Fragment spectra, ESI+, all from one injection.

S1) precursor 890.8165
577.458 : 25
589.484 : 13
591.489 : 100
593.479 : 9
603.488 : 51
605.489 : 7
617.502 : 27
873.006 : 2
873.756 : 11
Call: The ion is C56H108NO6+. This scan alone may not settle the call. Some main peaks are unassigned, so the spectrum may be mixed. Observed at 28.5 min.

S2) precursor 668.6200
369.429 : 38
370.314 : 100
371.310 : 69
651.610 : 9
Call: Ion formula probably C41H82NO5+. This scan alone may not settle the call. Some main peaks are unassigned, so the spectrum may be mixed. Observed at 28.5 min.

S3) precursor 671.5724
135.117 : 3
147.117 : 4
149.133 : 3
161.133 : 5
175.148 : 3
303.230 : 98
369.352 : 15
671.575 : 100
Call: A weak lead: CE 18:2, C45H76O2, [M+Na]+. (p = 0.58). Observed at 28.5 min.
Peaks:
  m/z 671.575 C45H76NaO2+ (precursor)
  m/z 369.352 C27H45+
  m/z 303.230 C18H32NaO2+
  m/z 161.133 C12H17+
  m/z 147.117 C11H15+

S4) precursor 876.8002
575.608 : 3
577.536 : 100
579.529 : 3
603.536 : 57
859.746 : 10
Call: The ion is C55H106NO6+. Observed at 28.5 min.

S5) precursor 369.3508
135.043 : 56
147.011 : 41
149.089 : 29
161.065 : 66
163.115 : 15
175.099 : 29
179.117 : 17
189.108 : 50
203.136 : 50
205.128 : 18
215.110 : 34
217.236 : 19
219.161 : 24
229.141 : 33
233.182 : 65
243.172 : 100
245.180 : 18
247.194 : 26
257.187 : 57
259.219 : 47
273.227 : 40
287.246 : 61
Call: The ion is C27H45+. This scan alone may not settle the call. Some main peaks are unassigned, so the spectrum may be mixed. Observed at 28.6 min.

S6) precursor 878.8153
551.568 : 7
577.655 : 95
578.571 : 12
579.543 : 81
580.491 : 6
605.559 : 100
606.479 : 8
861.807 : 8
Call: The ion is C55H108NO6+. This scan alone may not settle the call. Observed at 28.6 min.

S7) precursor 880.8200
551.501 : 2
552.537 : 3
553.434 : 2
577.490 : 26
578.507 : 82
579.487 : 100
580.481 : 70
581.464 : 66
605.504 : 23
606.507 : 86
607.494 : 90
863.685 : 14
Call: Ion formula probably C55H108NO6+. The selected precursor is its M+2 isotope peak. Observed at 28.6 min.

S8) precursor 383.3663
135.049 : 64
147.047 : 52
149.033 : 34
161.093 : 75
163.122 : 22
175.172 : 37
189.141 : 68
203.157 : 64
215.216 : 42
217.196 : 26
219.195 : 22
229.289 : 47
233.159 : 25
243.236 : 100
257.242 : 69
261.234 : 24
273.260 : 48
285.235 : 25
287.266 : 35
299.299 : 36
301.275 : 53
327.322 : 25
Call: The ion is C28H47+. This scan alone may not settle the call. Some main peaks are unassigned, so the spectrum may be mixed. Observed at 28.7 min.

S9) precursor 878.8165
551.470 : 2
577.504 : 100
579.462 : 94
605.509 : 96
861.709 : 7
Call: Ion formula probably C55H108NO6+. Some main peaks are unassigned, so the spectrum may be mixed. Observed at 28.7 min.

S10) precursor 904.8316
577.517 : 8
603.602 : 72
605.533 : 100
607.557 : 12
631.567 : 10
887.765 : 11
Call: Ion formula probably C57H110NO6+. This scan alone may not settle the call. Observed at 28.7 min.

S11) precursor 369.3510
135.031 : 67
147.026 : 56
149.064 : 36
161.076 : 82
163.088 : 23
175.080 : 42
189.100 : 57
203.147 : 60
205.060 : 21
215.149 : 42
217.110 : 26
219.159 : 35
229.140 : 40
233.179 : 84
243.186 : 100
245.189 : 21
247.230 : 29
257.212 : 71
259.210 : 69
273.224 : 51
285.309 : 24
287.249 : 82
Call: Ion formula probably C27H45+. This scan alone may not settle the call. Some main peaks are unassigned, so the spectrum may be mixed. Observed at 28.7 min.

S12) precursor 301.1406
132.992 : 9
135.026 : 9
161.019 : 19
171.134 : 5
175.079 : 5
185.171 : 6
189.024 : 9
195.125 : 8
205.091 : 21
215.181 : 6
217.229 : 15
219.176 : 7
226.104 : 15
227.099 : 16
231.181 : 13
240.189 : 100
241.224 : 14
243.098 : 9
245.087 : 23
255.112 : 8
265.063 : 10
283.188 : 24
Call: Ion formula probably C16H22NaO4+. This scan alone may not settle the call. Some main peaks are unassigned, so the spectrum may be mixed. Observed at 28.8 min.

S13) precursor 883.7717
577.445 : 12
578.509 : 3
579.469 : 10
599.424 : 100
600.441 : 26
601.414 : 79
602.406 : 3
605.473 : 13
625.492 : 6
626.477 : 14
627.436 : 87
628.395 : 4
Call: The ion is C55H104NaO6+. This scan alone may not settle the call. Some main peaks are unassigned, so the spectrum may be mixed. Observed at 28.8 min.

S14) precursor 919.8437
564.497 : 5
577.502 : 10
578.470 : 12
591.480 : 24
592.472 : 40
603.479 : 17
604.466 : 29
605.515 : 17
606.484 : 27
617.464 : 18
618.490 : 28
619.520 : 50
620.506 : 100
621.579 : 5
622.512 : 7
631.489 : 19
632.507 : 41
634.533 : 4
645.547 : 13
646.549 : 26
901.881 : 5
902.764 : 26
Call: Ion formula probably C57H111N2O6+. This ion alone may not settle the call. Observed at 28.8 min.

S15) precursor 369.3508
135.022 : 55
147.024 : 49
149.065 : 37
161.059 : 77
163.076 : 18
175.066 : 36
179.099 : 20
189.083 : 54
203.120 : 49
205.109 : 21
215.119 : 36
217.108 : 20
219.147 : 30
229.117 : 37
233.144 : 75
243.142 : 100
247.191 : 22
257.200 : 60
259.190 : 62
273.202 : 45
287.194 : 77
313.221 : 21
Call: The ion is C27H45+. This scan alone may not settle the call. Some main peaks are unassigned, so the spectrum may be mixed. Observed at 28.9 min.

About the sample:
Organism: Homo sapiens
Mass spectrometer: LTQ Velos ETD
Method: LC-MS/MS lipidomics positive mode
Clinical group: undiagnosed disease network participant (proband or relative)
Material: blood plasma
Project: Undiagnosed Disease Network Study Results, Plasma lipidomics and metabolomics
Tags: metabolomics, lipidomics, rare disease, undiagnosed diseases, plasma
